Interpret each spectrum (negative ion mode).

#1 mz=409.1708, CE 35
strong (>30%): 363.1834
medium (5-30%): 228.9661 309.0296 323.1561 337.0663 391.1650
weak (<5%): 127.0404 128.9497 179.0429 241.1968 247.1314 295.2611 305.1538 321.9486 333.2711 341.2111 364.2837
Tentative composition C17H29O11-. A better scan would help confirm this. Much of the strong signal is not assigned to this ion. The spectrum may be mixed. Elutes at 1305 s.

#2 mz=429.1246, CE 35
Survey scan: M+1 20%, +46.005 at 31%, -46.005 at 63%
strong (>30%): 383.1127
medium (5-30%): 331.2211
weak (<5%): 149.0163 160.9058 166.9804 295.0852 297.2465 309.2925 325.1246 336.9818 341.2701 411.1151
No formula scored well. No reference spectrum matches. Elutes at 1317 s.

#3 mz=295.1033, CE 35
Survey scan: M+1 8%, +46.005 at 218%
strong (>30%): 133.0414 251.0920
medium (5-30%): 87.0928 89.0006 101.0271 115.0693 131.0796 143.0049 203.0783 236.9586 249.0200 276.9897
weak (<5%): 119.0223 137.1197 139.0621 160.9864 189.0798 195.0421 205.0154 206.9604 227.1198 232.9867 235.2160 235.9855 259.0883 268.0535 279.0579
Tentative formulas, best first: C12H15N4O5- 0.11. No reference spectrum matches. Elutes at 1421 s.

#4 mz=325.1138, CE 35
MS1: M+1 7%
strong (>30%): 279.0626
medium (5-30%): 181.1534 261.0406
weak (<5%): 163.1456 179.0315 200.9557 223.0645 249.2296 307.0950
Tentative formulas, best first: C13H17N4O6- 0.11. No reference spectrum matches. Elutes at 1423 s.

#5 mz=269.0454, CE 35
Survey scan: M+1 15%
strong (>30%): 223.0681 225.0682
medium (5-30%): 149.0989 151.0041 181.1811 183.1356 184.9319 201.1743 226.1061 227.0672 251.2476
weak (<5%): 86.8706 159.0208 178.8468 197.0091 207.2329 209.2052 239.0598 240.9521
Tentative composition C15H9O5-. Much of the strong signal is not assigned to this ion. Elutes at 1424 s.

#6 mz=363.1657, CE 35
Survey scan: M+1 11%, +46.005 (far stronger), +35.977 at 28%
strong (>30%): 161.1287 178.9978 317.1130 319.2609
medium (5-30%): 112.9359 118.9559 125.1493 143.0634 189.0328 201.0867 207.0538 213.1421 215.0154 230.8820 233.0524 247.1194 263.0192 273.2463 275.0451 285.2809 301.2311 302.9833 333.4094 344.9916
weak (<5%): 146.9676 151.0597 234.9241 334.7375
Tentative composition C16H27O9-. This ion alone may not settle the call. Much of the strong signal is not assigned to this ion. Elutes at 1469 s.

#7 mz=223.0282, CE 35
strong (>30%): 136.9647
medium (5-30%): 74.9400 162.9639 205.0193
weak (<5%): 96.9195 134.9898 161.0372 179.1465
Reads as inorganic or metal-containing ion. The spectrum may be mixed. Elutes at 1481 s.

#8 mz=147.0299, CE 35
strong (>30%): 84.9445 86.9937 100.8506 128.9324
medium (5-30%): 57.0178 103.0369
Tentative composition C5H7O5-. Much of the strong signal is not assigned to this ion. Elutes at 1493 s.

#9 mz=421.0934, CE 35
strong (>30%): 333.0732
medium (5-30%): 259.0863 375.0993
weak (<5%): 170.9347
Tentative formulas, best first: C15H23N2O8P2- 0.10. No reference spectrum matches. The spectrum may be mixed. Elutes at 1598 s.

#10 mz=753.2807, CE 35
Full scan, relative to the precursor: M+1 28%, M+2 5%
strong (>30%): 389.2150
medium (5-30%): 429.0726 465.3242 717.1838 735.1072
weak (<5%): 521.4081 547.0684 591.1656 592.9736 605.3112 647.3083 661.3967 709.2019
Tentative formulas, best first: C37H45N4O11S- 0.12. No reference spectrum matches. Elutes at 1620 s.

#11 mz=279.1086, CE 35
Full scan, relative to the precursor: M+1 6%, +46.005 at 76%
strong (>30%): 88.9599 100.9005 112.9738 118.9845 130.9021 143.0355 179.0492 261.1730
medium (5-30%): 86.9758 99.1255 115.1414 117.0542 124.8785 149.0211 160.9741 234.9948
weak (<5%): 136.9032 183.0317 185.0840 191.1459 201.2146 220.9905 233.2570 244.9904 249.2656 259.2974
Tentative composition C11H19O8-. This ion alone may not settle the call. Much of the strong signal is not assigned to this ion. Elutes at 1656 s.

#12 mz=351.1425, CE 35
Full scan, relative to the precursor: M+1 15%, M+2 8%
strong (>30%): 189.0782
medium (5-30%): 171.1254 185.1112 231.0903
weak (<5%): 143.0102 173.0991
No formula scored well. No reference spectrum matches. Elutes at 1666 s.

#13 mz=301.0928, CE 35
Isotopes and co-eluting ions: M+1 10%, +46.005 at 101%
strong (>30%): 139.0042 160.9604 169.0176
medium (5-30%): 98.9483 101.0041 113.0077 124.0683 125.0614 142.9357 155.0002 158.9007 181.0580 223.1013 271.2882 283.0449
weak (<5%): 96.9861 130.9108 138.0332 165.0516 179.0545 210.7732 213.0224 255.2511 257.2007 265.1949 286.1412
Tentative composition C13H17O8-. Much of the strong signal is not assigned to this ion. Elutes at 1734 s.

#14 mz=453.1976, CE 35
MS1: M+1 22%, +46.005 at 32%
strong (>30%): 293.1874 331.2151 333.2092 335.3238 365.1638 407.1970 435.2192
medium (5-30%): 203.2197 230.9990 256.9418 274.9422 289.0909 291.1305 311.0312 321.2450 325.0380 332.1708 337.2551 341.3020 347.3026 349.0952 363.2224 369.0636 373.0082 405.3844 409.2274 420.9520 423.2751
Tentative composition C19H33O12-. This ion alone may not settle the call. Much of the strong signal is not assigned to this ion. Elutes at 1744 s.

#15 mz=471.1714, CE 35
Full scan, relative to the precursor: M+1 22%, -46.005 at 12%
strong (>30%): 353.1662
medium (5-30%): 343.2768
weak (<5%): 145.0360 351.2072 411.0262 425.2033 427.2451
Tentative formulas, best first: C31H23N2O3- 0.27. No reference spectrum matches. Elutes at 1749 s.

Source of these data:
Listed for the study as a whole: Petroselinum crispum, blank sample
MS platform: LTQ-FT (Thermo Fisher Scientific)
Sample: cultivar: Paramount; tissue: shoot; organism: Petroselinum crispum
Project: LC-MS analysis of parsley
